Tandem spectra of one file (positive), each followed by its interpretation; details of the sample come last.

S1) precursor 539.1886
98.971 15
98.991 15
133.052 16
137.063 36
145.099 15
147.036 15
151.038 29 C8H7O3+
153.047 25
175.039 41 C10H7O3+
180.092 15
181.050 100 C9H9O4+
184.066 15
209.119 15
211.154 16
217.058 15
226.095 22 C13H15NaO2+•
239.126 19 C11H20NaO4+
248.102 16 C12H17NaO4+•
249.128 18 C18H17O+
253.053 17 C6H14NaO9+
253.153 17
262.064 16
267.156 36 C13H24NaO4+
269.027 15
280.081 15
281.135 40 C13H22NaO5+
291.170 16 C19H24NaO+
295.110 20
295.149 33 C23H19+
297.167 21
309.132 28
311.069 15
511.261 16
523.293 17
524.078 16
539.189 96 C27H32NaO10+ (precursor)
Interpretation: Ion formula probably C27H32NaO10+. Confidence 0.58. Retention time: 3.0 min.

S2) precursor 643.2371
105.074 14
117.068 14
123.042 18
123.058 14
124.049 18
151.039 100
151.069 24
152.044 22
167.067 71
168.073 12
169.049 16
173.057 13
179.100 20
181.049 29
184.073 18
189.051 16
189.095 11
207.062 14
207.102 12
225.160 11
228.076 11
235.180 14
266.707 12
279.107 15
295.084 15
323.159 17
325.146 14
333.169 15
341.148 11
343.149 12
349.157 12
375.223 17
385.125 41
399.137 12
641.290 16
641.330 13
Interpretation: Ion formula probably C33H39O13+. This scan alone may not settle the call. Retention time: 3.7 min.

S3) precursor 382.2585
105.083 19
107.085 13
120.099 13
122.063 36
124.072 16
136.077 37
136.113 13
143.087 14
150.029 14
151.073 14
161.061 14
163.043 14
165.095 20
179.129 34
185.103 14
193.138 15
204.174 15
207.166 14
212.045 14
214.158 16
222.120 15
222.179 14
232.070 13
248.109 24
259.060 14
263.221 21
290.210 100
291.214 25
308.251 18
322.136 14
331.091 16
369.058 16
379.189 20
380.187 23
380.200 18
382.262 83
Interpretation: By mass alone: 150.029 C6H4N3O2+, 136.113 C9H14N+, 107.085 C8H11+. Retention time: 3.7 min.

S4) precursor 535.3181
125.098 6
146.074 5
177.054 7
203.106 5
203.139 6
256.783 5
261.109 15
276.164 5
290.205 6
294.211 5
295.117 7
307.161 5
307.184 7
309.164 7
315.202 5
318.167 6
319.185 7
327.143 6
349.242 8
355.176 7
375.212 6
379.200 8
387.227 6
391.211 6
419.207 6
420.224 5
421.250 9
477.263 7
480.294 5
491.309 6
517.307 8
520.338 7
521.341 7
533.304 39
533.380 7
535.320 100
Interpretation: Mass differences fit H2O to 517.307. Retention time: 4.3 min.

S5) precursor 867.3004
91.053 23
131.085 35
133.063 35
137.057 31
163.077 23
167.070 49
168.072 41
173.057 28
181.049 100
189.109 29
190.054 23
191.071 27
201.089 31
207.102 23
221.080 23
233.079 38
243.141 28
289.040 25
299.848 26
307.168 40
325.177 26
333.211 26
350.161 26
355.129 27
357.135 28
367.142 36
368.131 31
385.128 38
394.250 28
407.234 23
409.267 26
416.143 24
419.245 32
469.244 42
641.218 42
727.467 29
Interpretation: By mass alone: 131.085 C10H11+, 91.053 C7H7+. Retention time: 4.3 min.

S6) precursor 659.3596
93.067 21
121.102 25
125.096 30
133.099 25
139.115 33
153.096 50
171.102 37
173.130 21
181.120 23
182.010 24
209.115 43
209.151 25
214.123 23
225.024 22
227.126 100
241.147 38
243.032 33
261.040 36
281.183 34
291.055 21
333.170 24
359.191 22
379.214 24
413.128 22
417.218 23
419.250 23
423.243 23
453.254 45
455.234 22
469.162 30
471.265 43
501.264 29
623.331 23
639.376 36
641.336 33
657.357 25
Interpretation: By mass alone: 125.096 C8H13O+, 121.102 C9H13+. Retention time: 5.1 min.

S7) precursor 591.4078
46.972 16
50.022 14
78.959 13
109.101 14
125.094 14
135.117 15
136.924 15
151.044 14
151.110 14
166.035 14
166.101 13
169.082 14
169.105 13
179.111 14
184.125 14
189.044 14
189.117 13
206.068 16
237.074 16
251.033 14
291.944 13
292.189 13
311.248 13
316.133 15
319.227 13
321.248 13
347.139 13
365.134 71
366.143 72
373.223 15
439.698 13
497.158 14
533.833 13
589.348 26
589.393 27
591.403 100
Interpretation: By mass alone: 135.117 C10H15+, 109.101 C8H13+. Retention time: 5.9 min.

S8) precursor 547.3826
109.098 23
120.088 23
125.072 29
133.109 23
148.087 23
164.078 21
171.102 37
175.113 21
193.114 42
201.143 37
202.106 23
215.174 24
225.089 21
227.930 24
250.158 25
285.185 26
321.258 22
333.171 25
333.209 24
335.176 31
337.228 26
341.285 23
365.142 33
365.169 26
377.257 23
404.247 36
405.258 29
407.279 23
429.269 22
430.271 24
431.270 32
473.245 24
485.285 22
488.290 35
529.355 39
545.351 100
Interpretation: By mass alone: 171.102 C9H15O3+, 125.072 C6H9N2O+. Retention time: 5.9 min.

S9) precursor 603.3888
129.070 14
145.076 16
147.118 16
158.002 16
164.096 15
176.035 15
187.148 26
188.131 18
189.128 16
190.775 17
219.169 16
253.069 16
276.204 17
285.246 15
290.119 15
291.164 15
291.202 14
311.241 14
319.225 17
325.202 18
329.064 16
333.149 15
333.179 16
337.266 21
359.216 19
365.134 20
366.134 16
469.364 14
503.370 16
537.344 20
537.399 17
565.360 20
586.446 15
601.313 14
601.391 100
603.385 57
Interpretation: By mass alone: 145.076 C9H9N2+, 129.070 C10H9+. Retention time: 6.5 min.

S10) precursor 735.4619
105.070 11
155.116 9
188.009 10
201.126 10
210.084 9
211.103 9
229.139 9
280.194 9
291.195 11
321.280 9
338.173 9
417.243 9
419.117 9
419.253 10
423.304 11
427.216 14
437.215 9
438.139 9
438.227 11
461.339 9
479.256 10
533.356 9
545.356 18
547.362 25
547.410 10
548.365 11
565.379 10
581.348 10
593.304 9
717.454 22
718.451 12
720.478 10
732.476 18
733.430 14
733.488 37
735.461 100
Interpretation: Mass differences fit H2O to 717.454. By mass alone: 105.070 C8H9+. Retention time: 6.7 min.

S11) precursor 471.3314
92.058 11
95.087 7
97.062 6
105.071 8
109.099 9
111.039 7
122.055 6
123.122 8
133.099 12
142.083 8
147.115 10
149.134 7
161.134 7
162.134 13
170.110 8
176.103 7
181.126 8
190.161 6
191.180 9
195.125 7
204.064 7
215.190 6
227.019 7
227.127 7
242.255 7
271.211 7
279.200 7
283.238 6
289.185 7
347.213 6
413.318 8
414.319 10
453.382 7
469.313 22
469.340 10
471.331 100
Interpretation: Ion formula probably C26H47O7+. Retention time: 6.9 min.

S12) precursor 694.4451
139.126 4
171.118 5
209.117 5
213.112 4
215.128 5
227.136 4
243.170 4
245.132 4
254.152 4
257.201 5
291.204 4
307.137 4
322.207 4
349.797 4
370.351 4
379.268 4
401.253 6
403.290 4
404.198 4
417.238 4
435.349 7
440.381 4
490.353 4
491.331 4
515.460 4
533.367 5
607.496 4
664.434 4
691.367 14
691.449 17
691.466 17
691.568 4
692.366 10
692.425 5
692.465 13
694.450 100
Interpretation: Mass differences fit CH2O to 664.434. By mass alone: 171.118 C13H15+. Retention time: 7.0 min.

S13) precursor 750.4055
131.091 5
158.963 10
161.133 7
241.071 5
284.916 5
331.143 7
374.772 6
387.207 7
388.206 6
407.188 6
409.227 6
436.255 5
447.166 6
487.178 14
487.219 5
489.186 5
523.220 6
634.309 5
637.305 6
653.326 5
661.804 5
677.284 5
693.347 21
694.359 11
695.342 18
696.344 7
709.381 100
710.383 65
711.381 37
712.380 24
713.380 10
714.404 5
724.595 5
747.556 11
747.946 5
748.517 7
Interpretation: By mass alone: 161.133 C12H17+. Candidate ion formulas, none certain: C39H60NO13+ (score 0.17, explains 70%). Retention time: 8.6 min.

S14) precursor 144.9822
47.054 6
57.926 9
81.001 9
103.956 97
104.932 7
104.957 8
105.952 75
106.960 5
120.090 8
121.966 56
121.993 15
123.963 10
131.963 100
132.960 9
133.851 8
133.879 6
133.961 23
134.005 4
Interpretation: Reads as inorganic or metal-containing ion. Confidence 0.80. Retention time: 8.9 min.

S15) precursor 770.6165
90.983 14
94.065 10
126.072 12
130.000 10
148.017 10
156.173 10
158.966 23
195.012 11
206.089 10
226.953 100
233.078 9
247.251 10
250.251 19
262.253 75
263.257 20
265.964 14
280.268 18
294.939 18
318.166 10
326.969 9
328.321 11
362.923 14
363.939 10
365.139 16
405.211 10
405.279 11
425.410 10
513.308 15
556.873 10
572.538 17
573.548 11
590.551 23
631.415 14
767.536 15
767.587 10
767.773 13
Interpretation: C44H84NO9+; most likely C44H83NO9 as [M+H]+. No structure assigned. Some main peaks are unassigned, so the spectrum may be mixed. Retention time: 9.4 min.

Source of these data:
Organism listed for the study: Homo sapiens
Instrument: maXis
Preparation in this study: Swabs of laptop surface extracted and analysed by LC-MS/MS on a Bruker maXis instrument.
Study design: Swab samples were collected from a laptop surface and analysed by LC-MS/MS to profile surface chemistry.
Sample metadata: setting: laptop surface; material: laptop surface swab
Dataset: laptop v3
Repository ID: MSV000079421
